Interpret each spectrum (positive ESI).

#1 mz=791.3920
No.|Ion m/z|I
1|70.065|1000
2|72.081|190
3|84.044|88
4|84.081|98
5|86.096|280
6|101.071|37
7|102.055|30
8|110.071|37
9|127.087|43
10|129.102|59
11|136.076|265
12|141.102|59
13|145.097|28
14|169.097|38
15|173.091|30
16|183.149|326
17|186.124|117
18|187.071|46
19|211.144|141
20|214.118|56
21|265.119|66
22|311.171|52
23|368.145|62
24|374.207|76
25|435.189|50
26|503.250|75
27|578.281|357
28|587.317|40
Ion C36H55N8O12+, likely [M+H]+ of C36H54N8O12; structure open. Likely class: Polypeptides. Estimated probability 0.81. RT 3.9 min.
Annotated peaks: 70.065: C4H8N+; 72.081: C4H10N+; 84.044: C4H6NO+; 84.081: C5H10N+; 86.096: C5H12N+; 127.087: C6H11N2O+; 129.102: C6H13N2O+; 136.076: C8H10NO+; 141.102: C7H13N2O+; 183.149: C10H19N2O+; 186.124: C8H16N3O2+; 187.071: C7H11N2O4+; 211.144: C11H19N2O2+; 214.118: C9H16N3O3+; 374.207: C20H28N3O4+; 578.281: C27H40N5O9+

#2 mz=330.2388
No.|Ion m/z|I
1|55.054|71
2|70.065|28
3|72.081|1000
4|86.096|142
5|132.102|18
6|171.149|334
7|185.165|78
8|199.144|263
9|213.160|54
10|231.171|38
Ion C16H32N3O4+, likely [M+H]+ of C16H31N3O4; structure open. Estimated probability 0.99. RT 3.9 min.
Annotated peaks: 55.054: C4H7+; 72.081: C4H10N+; 86.096: C5H12N+; 171.149: C9H19N2O+; 185.165: C10H21N2O+; 199.144: C10H19N2O2+; 213.160: C11H21N2O2+
Possible structures for C16H31N3O4 [M+H]+ (probability): 29% Val-Val-Leu, CC(C)CC(NC(=O)C(NC(=O)C(N)C(C)C)C(C)C)C(=O)O; 18% Val-Val-Ile, CCC(C)C(NC(=O)C(NC(=O)C(N)C(C)C)C(C)C)C(=O)O; 53% other

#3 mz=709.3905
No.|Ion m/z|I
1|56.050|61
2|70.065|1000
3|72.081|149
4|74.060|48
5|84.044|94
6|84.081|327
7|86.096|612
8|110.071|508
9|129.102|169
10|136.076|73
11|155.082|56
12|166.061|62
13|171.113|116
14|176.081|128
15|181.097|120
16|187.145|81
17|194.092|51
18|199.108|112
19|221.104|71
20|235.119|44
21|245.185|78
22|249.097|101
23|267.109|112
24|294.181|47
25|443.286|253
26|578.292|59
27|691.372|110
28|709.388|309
Small ions: 171.113 C8H15N2O2+, 155.082 C7H11N2O2+, 110.071 C5H8N3+, 86.096 C5H12N+, 84.081 C5H10N+, 84.044 C4H6NO+, 72.081 C4H10N+, 70.065 C4H8N+, 56.050 C3H6N+. Possible markers: 110.071 (histidine immonium), 86.096 (leucine or isoleucine immonium), 84.081 (lysine or pipecolate immonium). RT 3.9 min.

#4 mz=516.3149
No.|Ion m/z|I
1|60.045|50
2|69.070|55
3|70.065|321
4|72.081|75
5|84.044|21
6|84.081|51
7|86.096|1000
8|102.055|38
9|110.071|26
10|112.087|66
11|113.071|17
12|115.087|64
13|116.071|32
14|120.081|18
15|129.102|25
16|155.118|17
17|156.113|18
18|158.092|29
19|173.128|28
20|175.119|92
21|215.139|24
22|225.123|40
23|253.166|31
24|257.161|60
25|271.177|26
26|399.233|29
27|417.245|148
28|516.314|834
Ion C22H42N7O7+, likely [M+H]+ of C22H41N7O7; structure open. Estimated probability 0.85. RT 4.0 min.
Annotated peaks: 60.045: C2H6NO+; 69.070: C5H9+; 70.065: C4H8N+; 72.081: C4H10N+; 84.081: C5H10N+; 86.096: C5H12N+; 112.087: C5H10N3+; 115.087: C5H11N2O+; 175.119: C6H15N4O2+; 225.123: C11H17N2O3+; 257.161: C11H21N4O3+; 417.245: C17H33N6O6+ (loss of C5H9NO); 516.314: precursor

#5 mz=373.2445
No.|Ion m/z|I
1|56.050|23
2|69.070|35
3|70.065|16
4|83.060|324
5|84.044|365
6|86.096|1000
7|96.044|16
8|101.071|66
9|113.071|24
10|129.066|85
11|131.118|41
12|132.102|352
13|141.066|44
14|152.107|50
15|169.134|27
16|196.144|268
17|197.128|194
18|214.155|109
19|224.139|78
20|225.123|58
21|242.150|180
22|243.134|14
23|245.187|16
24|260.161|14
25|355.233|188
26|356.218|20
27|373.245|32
Tentatively Gln-Leu-Ile, CCC(C)C(NC(=O)C(CC(C)C)NC(=O)C(N)CCC(N)=O)C(=O)O or a related isomer (C17H32N4O5, [M+H]+). Estimated probability 0.52. RT 4.0 min.
Annotated peaks: 83.060: C4H7N2+; 84.044: C4H6NO+; 86.096: C5H12N+; 101.071: C4H9N2O+; 129.066: C5H9N2O2+; 131.118: C6H15N2O+; 132.102: C6H14NO2+; 141.066: C6H9N2O2+; 152.107: C9H14NO+; 196.144: C10H18N3O+; 197.128: C10H17N2O2+; 214.155: C10H20N3O2+; 224.139: C11H18N3O2+; 225.123: C11H17N2O3+; 242.150: C11H20N3O3+; 355.233: C17H31N4O4+ (loss of H2O); 373.245: precursor
Possible structures for C17H32N4O5 [M+H]+ (probability): 8% Gln-Ile-Leu, CCC(C)C(NC(=O)C(N)CCC(N)=O)C(=O)NC(CC(C)C)C(=O)O; 5% Gln-Leu-Ile, CCC(C)C(NC(=O)C(CC(C)C)NC(=O)C(N)CCC(N)=O)C(=O)O; 5% Gln-Leu-Leu, CC(C)CC(NC(=O)C(CC(C)C)NC(=O)C(N)CCC(N)=O)C(=O)O; 82% other

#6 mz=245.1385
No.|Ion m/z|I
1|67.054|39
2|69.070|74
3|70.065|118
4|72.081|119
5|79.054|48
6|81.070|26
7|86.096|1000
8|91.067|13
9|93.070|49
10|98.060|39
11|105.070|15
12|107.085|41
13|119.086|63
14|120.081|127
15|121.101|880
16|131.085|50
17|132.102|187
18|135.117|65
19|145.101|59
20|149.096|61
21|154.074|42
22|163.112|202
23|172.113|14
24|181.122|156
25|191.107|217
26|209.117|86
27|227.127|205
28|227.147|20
Losses from the precursor: H2O to 227.127, 3 H2O to 191.107, CH2O2 + H2O to 181.122. Small ions: 135.117 C10H15+, 121.101 C9H13+, 120.081 C8H10N+, 86.096 C5H12N+, 72.081 C4H10N+, 70.065 C4H8N+, 69.070 C5H9+. Possible markers: 86.096 (leucine or isoleucine immonium). RT 4.0 min.

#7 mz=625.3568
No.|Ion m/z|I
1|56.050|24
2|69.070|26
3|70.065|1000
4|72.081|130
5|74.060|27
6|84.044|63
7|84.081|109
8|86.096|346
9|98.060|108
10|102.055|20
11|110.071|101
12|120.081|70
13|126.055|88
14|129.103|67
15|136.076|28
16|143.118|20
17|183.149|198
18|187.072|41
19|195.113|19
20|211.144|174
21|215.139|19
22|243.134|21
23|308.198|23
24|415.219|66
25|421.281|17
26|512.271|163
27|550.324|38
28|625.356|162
Ion C29H49N6O9+, likely [M+H]+ of C29H48N6O9; structure open. Estimated probability 0.88. RT 4.0 min.
Annotated peaks: 70.065: C4H8N+; 72.081: C4H10N+; 84.044: C4H6NO+; 84.081: C5H10N+; 86.096: C5H12N+; 98.060: C5H8NO+; 110.071: C5H8N3+; 120.081: C8H10N+; 126.055: C6H8NO2+; 129.103: C6H13N2O+; 183.149: C10H19N2O+; 211.144: C11H19N2O2+; 415.219: C18H31N4O7+; 512.271: C23H38N5O8+; 625.356: precursor

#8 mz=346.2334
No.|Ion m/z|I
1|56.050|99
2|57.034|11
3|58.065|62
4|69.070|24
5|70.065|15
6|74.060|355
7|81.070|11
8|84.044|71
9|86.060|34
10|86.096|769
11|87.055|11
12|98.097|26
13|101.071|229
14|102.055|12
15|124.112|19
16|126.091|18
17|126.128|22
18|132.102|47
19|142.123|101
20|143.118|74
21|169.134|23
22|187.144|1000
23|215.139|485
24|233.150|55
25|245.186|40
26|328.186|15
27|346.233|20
Tentatively Thr-Leu-Ile, CCC(C)C(NC(=O)C(CC(C)C)NC(=O)C(N)C(C)O)C(=O)O or a related isomer (C16H31N3O5, [M+H]+). Likely class: Polypeptides. Estimated probability 0.52. RT 4.0 min.
Annotated peaks: 56.050: C3H6N+; 58.065: C3H8N+; 74.060: C3H8NO+; 84.044: C4H6NO+; 86.096: C5H12N+; 101.071: C4H9N2O+; 132.102: C6H14NO2+; 142.123: C8H16NO+; 143.118: C7H15N2O+; 187.144: C9H19N2O2+; 215.139: C10H19N2O3+; 233.150: C10H21N2O4+; 245.186: C12H25N2O3+; 346.233: precursor
Possible structures for C16H31N3O5 [M+H]+ (probability): 13% Thr-Ile-Ile, CCC(C)C(NC(=O)C(NC(=O)C(N)C(C)O)C(C)CC)C(=O)O; 7% Thr-Ile-Leu, CCC(C)C(NC(=O)C(N)C(C)O)C(=O)NC(CC(C)C)C(=O)O; 5% Thr-Leu-Ile, CCC(C)C(NC(=O)C(CC(C)C)NC(=O)C(N)C(C)O)C(=O)O; 75% other

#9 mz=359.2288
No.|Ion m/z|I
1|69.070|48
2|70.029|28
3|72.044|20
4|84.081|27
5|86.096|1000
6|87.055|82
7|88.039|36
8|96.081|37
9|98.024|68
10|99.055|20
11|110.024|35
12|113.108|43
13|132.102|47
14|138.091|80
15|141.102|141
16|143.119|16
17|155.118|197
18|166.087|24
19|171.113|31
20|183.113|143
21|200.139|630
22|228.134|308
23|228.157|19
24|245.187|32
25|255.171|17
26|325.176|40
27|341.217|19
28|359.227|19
Tentatively Asn-Leu-Ile, CCC(C)C(NC(=O)C(CC(C)C)NC(=O)C(N)CC(N)=O)C(=O)O or a related isomer (C16H30N4O5, [M+H]+). Likely class: Polypeptides. Estimated probability 0.52. RT 4.1 min.
Annotated peaks: 69.070: C5H9+; 86.096: C5H12N+; 87.055: C3H7N2O+; 98.024: C4H4NO2+; 113.108: C6H13N2+; 132.102: C6H14NO2+; 138.091: C8H12NO+; 141.102: C7H13N2O+; 155.118: C8H15N2O+; 183.113: C9H15N2O2+; 200.139: C9H18N3O2+; 228.134: C10H18N3O3+; 359.227: precursor

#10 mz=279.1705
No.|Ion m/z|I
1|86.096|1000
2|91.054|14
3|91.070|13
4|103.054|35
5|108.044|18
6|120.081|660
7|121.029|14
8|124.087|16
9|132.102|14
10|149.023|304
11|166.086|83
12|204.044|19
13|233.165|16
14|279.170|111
Tentatively H-Ile-Phe, CCC(C)C(N)C(=O)NC(Cc1ccccc1)C(=O)O or a related isomer (C15H22N2O3, [M+H]+). Estimated probability 0.64. RT 4.1 min.
Annotated peaks: 86.096: C5H12N+; 120.081: C8H10N+; 149.023: C8H5O3+; 166.086: C9H12NO2+; 279.170: precursor
Possible structures for C15H22N2O3 [M+H]+ (probability): 12% H-Leu-Phe-OH, CC(C)CC(N)C(=O)NC(Cc1ccccc1)C(=O)O; 6% H-Phe-Leu-OH, CC(C)CC(NC(=O)C(N)Cc1ccccc1)C(=O)O; 5% H-Ile-Phe, CCC(C)C(N)C(=O)NC(Cc1ccccc1)C(=O)O; 3% Phenylalanylisoleucine, CCC(C)C(NC(=O)C(N)Cc1ccccc1)C(=O)O; 74% other

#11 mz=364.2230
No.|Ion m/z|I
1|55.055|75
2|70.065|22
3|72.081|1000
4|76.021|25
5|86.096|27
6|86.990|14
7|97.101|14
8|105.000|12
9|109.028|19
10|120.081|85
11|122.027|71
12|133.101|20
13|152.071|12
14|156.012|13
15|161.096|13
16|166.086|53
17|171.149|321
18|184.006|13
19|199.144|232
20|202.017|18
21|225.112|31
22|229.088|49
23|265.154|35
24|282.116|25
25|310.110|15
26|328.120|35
[M+H]+ of C19H29N3O4; probably Val-Val-Phe, CC(C)C(N)C(=O)NC(C(=O)NC(Cc1ccccc1)C(=O)O)C(C)C or a near isomer. Estimated probability 0.75. RT 4.1 min.
Annotated peaks: 55.055: C4H7+; 72.081: C4H10N+; 120.081: C8H10N+; 166.086: C9H12NO2+; 171.149: C9H19N2O+; 199.144: C10H19N2O2+
Possible structures for C19H29N3O4 [M+H]+ (probability): 75% Val-Val-Phe, CC(C)C(N)C(=O)NC(C(=O)NC(Cc1ccccc1)C(=O)O)C(C)C; 25% other

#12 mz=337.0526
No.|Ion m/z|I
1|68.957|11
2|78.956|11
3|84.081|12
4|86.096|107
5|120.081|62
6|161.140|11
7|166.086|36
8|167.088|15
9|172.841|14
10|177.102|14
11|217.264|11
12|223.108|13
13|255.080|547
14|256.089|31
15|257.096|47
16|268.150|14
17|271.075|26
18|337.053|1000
Small ions: 120.081 C8H10N+, 86.096 C5H12N+. Possible markers: 86.096 (leucine or isoleucine immonium). RT 4.1 min.

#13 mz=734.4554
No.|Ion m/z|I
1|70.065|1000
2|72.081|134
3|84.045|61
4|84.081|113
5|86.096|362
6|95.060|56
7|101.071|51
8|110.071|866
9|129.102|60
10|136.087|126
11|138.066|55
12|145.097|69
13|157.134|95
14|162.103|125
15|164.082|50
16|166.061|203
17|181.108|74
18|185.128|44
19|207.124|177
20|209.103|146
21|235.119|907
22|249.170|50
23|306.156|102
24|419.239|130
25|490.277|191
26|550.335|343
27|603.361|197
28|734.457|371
Ion C35H60N9O8+, likely [M+H]+ of C35H59N9O8; structure open. Likely class: Polypeptides. Estimated probability 0.84. RT 4.2 min.
Annotated peaks: 70.065: C4H8N+; 72.081: C4H10N+; 84.045: C4H6NO+; 84.081: C5H10N+; 86.096: C5H12N+; 95.060: C5H7N2+; 101.071: C4H9N2O+; 110.071: C5H8N3+; 129.102: C6H13N2O+; 136.087: C7H10N3+; 138.066: C6H8N3O+; 145.097: C6H13N2O2+; 157.134: C8H17N2O+; 162.103: C9H12N3+; 164.082: C8H10N3O+; 166.061: C7H8N3O2+; 185.128: C9H17N2O2+; 207.124: C10H15N4O+; 209.103: C9H13N4O2+; 235.119: C11H15N4O2+; 490.277: C23H36N7O5+; 550.335: C26H44N7O6+; 603.361: C29H47N8O6+; 734.457: precursor

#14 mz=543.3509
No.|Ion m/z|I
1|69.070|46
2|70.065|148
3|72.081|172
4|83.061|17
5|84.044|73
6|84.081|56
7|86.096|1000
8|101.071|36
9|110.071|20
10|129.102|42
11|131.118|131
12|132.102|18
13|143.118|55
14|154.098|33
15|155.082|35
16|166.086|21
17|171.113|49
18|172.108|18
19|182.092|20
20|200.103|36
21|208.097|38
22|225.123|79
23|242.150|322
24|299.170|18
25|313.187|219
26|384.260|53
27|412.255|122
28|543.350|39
Ion C25H47N6O7+, likely [M+H]+ of C25H46N6O7; structure open. Likely class: Carboxylic acids and derivatives. A better scan would help confirm this. Estimated probability 0.83. RT 4.2 min.
Annotated peaks: 69.070: C5H9+; 70.065: C4H8N+; 72.081: C4H10N+; 84.044: C4H6NO+; 84.081: C5H10N+; 86.096: C5H12N+; 129.102: C6H13N2O+; 131.118: C6H15N2O+; 143.118: C7H15N2O+; 171.113: C8H15N2O2+; 225.123: C11H17N2O3+; 242.150: C11H20N3O3+; 313.187: C14H25N4O4+; 384.260: C18H34N5O4+; 412.255: C19H34N5O5+; 543.350: precursor

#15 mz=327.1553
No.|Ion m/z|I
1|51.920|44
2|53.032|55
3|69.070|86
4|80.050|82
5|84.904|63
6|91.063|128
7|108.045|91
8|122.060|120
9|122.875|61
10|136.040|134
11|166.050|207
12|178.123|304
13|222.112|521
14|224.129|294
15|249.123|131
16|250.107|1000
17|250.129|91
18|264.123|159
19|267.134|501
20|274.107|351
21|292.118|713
Ion C15H23N2O6+, likely [M+H]+ of C15H22N2O6; structure open. Estimated probability 0.84. RT 4.2 min.
Annotated peaks: 69.070: C5H9+; 80.050: C5H6N+; 108.045: C6H6NO+; 122.060: C7H8NO+; 136.040: C7H6NO2+; 166.050: C8H8NO3+; 178.123: C11H16NO+; 222.112: C12H16NO3+; 249.123: C13H17N2O3+ (loss of C2H6O3); 250.107: C13H16NO4+ (loss of C2H7NO2); 250.129: C10H20NO6+ (loss of C5H3N); 264.123: C14H18NO4+ (loss of CH5NO2); 267.134: C13H19N2O4+ (loss of C2H4O2); 274.107: C15H16NO4+ (loss of 2 H2O + NH3); 292.118: C15H18NO5+ (loss of H2O + NH3)

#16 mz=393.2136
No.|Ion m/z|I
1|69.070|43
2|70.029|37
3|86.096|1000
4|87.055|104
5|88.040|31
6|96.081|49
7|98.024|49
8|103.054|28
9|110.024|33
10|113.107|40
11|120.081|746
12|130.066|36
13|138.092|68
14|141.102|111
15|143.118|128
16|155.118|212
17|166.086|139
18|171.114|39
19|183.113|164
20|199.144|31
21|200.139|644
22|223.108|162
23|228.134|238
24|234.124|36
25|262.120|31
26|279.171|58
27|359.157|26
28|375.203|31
Tentatively Asn-Ile-Phe, CCC(C)C(NC(=O)C(N)CC(N)=O)C(=O)NC(Cc1ccccc1)C(=O)O or a related isomer (C19H28N4O5, [M+H]+). Estimated probability 0.53. RT 4.2 min.
Annotated peaks: 69.070: C5H9+; 86.096: C5H12N+; 87.055: C3H7N2O+; 96.081: C6H10N+; 98.024: C4H4NO2+; 113.107: C6H13N2+; 120.081: C8H10N+; 138.092: C8H12NO+; 141.102: C7H13N2O+; 143.118: C7H15N2O+; 155.118: C8H15N2O+; 166.086: C9H12NO2+; 183.113: C9H15N2O2+; 200.139: C9H18N3O2+; 223.108: C11H15N2O3+; 228.134: C10H18N3O3+; 279.171: C15H23N2O3+
Possible structures for C19H28N4O5 [M+H]+ (probability): 10% Asn-Ile-Phe, CCC(C)C(NC(=O)C(N)CC(N)=O)C(=O)NC(Cc1ccccc1)C(=O)O; 8% Asn-Leu-Phe, CC(C)CC(NC(=O)C(N)CC(N)=O)C(=O)NC(Cc1ccccc1)C(=O)O; 82% other

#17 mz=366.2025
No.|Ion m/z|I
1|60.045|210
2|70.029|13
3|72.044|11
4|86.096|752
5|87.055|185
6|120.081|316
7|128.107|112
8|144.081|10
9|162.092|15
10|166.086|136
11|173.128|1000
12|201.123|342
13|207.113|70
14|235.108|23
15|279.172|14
Tentatively Ser-Leu-Phe, CC(C)CC(NC(=O)C(N)CO)C(=O)NC(Cc1ccccc1)C(=O)O or a related isomer (C18H27N3O5, [M+H]+). Likely class: Polypeptides. Estimated probability 0.53. RT 4.2 min.
Annotated peaks: 60.045: C2H6NO+; 86.096: C5H12N+; 87.055: C3H7N2O+; 120.081: C8H10N+; 128.107: C7H14NO+; 166.086: C9H12NO2+; 173.128: C8H17N2O2+; 201.123: C9H17N2O3+; 207.113: C11H15N2O2+
Possible structures for C18H27N3O5 [M+H]+ (probability): 26% Ser-Leu-Phe, CC(C)CC(NC(=O)C(N)CO)C(=O)NC(Cc1ccccc1)C(=O)O; 7% Ser-Ile-Phe, CCC(C)C(NC(=O)C(N)CO)C(=O)NC(Cc1ccccc1)C(=O)O; 67% other

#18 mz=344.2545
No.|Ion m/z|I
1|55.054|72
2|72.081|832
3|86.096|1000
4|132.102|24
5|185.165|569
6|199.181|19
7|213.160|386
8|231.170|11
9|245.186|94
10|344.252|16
Tentatively Val-Leu-Ile, CCC(C)C(NC(=O)C(CC(C)C)NC(=O)C(N)C(C)C)C(=O)O or a related isomer (C17H33N3O4, [M+H]+). Likely class: Polypeptides. Estimated probability 0.52. RT 4.2 min.
Annotated peaks: 55.054: C4H7+; 72.081: C4H10N+; 86.096: C5H12N+; 185.165: C10H21N2O+; 213.160: C11H21N2O2+; 245.186: C12H25N2O3+ (loss of C5H9NO); 344.252: precursor
Possible structures for C17H33N3O4 [M+H]+ (probability): 6% Val-Ile-Ile, CCC(C)C(NC(=O)C(NC(=O)C(N)C(C)C)C(C)CC)C(=O)O; 4% Val-Ile-Leu, CCC(C)C(NC(=O)C(N)C(C)C)C(=O)NC(CC(C)C)C(=O)O; 3% Val-Leu-Ile, CCC(C)C(NC(=O)C(CC(C)C)NC(=O)C(N)C(C)C)C(=O)O; 87% other

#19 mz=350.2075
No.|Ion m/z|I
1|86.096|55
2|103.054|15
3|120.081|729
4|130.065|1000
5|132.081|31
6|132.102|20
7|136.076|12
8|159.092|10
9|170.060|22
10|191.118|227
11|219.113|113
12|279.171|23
Tentatively Ala-Phe-Ile, CCC(C)C(NC(=O)C(Cc1ccccc1)NC(=O)C(C)N)C(=O)O or a related isomer (C18H27N3O4, [M+H]+). Estimated probability 0.51. RT 4.2 min.
Annotated peaks: 86.096: C5H12N+; 120.081: C8H10N+; 130.065: C9H8N+; 191.118: C11H15N2O+; 219.113: C12H15N2O2+

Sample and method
Source: Mus musculus
MS platform: Q Exactive
Study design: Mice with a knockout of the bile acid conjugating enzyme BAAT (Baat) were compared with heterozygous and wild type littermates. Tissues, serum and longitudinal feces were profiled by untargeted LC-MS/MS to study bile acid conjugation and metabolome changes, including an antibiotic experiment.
Sample: material: cecum; extract: 70% methanol
Title: BAAT knockout mouse metabolome
Keywords: Mouse, bile acid, BAAT
